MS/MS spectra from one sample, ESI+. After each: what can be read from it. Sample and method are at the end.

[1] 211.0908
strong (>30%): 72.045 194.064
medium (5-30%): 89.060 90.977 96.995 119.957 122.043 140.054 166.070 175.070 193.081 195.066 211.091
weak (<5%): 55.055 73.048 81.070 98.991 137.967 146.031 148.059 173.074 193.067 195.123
Precursor loses NH3 to 194.064, 2 H2O to 175.070. No confident formula. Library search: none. Elutes at 634 s.

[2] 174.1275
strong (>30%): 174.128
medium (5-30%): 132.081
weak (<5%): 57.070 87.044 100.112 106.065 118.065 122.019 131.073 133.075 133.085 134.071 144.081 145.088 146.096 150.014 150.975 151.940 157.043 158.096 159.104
Precursor loses C3H6 to 132.081, C4H8 to 118.065. Likely 2,2,4-Trimethyl-1,2-dihydroquinoline, CC1=CC(C)(C)Nc2ccccc21 (C12H15N, [M+H]+). Class: Quinolines and derivatives. Elutes at 634 s.
Structure candidates for C12H15N [M+H]+, most likely first: 88% 2,2,4-Trimethyl-1,2-dihydroquinoline, CC1=CC(C)(C)Nc2ccccc21 | 12% not listed

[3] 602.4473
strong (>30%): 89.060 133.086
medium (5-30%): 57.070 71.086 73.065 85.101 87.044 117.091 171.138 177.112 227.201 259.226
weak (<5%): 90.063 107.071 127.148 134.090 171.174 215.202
Tentatively CCCCCCCCCOCCOCCOCCOCCOCCOCCOCCOCCOCCOCCO (C29H60O11, [M+NH4]+). Class: Organooxygen compounds. Elutes at 634 s.
Structure candidates for C29H60O11 [M+NH4]+, most likely first: 60% CCCCCCCCCOCCOCCOCCOCCOCCOCCOCCOCCOCCOCCO | 40% not listed

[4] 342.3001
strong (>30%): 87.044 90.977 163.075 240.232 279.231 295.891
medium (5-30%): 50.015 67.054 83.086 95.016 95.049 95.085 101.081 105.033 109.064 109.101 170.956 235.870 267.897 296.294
Tentative composition C20H40NO3+. Elutes at 635 s.

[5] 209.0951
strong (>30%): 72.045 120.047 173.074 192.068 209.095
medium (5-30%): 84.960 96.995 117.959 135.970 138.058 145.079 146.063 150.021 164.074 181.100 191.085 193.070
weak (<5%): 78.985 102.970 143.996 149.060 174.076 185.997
Precursor loses NH3 to 192.068, H2O to 191.085, 2 H2O to 173.074. Tentative composition C7H17N2O3S+. The call may need more than this one scan. Elutes at 635 s.

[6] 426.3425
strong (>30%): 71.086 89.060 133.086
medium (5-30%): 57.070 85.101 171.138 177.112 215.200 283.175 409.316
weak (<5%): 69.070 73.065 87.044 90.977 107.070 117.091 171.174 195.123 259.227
Precursor loses NH3 to 409.316. Tentatively CCCCCCCCCOCCOCCOCCOCCOCCOCCO or a related isomer (C21H44O7, [M+NH4]+). Class: Organooxygen compounds. Elutes at 635 s.
Structure candidates for C21H44O7 [M+NH4]+, most likely first: 37% CCCCCCCCCOCCOCCOCCOCCOCCOCCO | 4% CC(C)CCCCCCOCCOCCOCCOCCOCCOCCO (in silico) | 59% not listed

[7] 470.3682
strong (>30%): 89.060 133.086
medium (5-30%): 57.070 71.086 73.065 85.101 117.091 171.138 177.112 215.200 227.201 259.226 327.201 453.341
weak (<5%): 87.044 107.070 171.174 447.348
Precursor loses NH3 to 453.341. Tentatively CCCCCCCCCOCCOCCOCCOCCOCCOCCOCCO or a related isomer (C23H48O8, [M+NH4]+). Class: Organooxygen compounds. Elutes at 635 s.
Structure candidates for C23H48O8 [M+NH4]+, most likely first: 31% CCCCCCCCCOCCOCCOCCOCCOCCOCCOCCO | 3% CCC(C)CCCCCOCCOCCOCCOCCOCCOCCOCCO (in silico) | 3% CC(C)CCCCCCOCCOCCOCCOCCOCCOCCOCCO (in silico) | 63% not listed

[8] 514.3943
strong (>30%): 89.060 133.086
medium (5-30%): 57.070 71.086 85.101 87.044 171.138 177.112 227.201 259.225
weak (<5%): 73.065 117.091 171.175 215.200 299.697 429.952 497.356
Tentatively CCCCCCCCCOCCOCCOCCOCCOCCOCCOCCOCCO or a related isomer (C25H52O9, [M+NH4]+). Elutes at 636 s.
Structure candidates for C25H52O9 [M+NH4]+, most likely first: 28% CCCCCCCCCOCCOCCOCCOCCOCCOCCOCCOCCO | 3% CC(C)CCCCCCOCCOCCOCCOCCOCCOCCOCCOCCO (in silico) | 69% not listed

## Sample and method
Instrument: Q Exactive
This injection: method: Luna 1.6 um C18 PS; run type: blank
Dataset: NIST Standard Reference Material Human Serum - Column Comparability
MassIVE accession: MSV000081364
